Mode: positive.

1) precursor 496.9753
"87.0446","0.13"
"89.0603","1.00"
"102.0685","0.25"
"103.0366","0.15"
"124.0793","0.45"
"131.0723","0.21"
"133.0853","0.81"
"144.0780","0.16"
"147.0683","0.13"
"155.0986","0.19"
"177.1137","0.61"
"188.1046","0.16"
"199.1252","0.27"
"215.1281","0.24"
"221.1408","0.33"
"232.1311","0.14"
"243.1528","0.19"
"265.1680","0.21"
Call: By mass alone: 89.0603 C4H9O2+, 87.0446 C4H7O2+. Formula: undetermined. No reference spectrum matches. Elutes at 4.0 min.

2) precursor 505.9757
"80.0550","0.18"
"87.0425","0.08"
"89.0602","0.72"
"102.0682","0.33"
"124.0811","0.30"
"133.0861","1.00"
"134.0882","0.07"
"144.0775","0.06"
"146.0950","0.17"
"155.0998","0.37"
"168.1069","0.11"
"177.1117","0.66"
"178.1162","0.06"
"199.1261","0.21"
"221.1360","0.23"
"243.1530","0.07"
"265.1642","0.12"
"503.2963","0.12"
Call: By mass alone: 89.0602 C4H9O2+. Formula: undetermined. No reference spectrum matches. Elutes at 4.0 min.

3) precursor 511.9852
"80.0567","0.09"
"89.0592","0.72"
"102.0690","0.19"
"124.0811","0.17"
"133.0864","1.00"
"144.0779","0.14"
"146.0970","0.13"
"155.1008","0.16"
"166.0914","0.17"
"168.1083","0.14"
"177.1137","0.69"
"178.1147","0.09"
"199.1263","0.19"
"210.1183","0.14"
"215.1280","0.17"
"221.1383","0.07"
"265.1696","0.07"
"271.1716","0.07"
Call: By mass alone: 146.0970 C10H12N+, 89.0592 C4H9O2+. Formula: undetermined. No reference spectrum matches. Elutes at 4.0 min.

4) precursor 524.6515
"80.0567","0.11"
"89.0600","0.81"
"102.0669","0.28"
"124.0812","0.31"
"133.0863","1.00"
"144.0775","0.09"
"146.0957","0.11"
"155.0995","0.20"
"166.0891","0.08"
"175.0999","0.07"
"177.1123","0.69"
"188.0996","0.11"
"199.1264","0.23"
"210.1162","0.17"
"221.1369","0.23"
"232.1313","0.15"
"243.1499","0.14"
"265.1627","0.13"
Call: By mass alone: 146.0957 C10H12N+, 89.0600 C4H9O2+. Formula: undetermined. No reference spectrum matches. Elutes at 4.0 min.

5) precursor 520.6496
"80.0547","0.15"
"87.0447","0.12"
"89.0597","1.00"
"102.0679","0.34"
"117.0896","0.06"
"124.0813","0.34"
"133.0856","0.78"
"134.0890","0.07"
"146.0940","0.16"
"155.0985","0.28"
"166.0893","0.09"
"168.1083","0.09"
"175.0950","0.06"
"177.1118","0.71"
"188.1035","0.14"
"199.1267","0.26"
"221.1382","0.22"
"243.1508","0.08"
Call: By mass alone: 89.0597 C4H9O2+, 87.0447 C4H7O2+. Formula: undetermined. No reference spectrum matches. Elutes at 4.0 min.

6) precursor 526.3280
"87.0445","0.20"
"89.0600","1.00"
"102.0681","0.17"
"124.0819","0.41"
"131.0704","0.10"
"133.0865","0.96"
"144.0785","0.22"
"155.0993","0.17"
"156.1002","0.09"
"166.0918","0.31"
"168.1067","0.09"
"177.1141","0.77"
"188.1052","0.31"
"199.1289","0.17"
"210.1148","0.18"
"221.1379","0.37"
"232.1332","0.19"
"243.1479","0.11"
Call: By mass alone: 131.0704 C6H11O3+, 89.0600 C4H9O2+, 87.0445 C4H7O2+. Formula: undetermined. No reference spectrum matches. Elutes at 4.0 min.

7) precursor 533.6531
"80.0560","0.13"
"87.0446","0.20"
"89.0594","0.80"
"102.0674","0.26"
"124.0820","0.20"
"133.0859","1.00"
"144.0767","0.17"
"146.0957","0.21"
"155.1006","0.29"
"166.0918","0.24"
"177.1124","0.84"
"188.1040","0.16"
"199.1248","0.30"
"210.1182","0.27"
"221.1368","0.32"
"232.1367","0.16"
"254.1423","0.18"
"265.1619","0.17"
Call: By mass alone: 146.0957 C10H12N+, 89.0594 C4H9O2+, 87.0446 C4H7O2+. Formula: undetermined. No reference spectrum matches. Elutes at 4.0 min.

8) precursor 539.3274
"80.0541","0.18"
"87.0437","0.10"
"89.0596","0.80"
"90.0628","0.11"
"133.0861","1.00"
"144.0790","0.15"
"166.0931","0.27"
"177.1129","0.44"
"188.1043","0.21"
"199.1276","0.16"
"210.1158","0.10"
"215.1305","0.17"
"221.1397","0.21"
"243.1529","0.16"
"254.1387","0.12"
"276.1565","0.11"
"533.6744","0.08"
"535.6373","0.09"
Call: By mass alone: 89.0596 C4H9O2+, 87.0437 C4H7O2+. Formula: undetermined. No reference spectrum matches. Elutes at 4.0 min.

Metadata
Organism: Homo sapiens
Acquired on: maXis
Study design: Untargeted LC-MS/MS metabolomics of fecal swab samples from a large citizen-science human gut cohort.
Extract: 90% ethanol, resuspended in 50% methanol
Clinical group: healthy
Material: feces
Title: AmericanGut3K dataset
